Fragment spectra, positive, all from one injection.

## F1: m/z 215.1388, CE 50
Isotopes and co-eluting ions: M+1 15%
(70.065, 100) (C4H8N+)
[M+H]+ of C10H18N2O3; probably H-Pro-Val-OH, CC(C)C(NC(=O)C1CCCN1)C(=O)O or a near isomer. Likely class: Carboxylic acids and derivatives. It comes off at 8.5 min.
Ranked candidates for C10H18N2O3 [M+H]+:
- 0.78 H-Pro-Val-OH, CC(C)C(NC(=O)C1CCCN1)C(=O)O
- 0.22 something else

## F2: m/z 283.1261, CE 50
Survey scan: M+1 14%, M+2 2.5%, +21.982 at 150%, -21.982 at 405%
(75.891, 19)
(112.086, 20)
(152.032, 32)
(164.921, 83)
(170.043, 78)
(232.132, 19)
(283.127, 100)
Best ion formula, uncertain: C11H20N2NaO5+. It comes off at 8.5 min.

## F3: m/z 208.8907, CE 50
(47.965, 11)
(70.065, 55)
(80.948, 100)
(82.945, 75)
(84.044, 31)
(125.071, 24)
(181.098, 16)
Reads as inorganic or metal-containing ion. A better scan would help confirm this. It comes off at 8.5 min.

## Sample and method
Mass spectrometer: Thermo Orbitrap Exploris 240
Run type: pooled QC
Sample: material: Bacterial cells
Study: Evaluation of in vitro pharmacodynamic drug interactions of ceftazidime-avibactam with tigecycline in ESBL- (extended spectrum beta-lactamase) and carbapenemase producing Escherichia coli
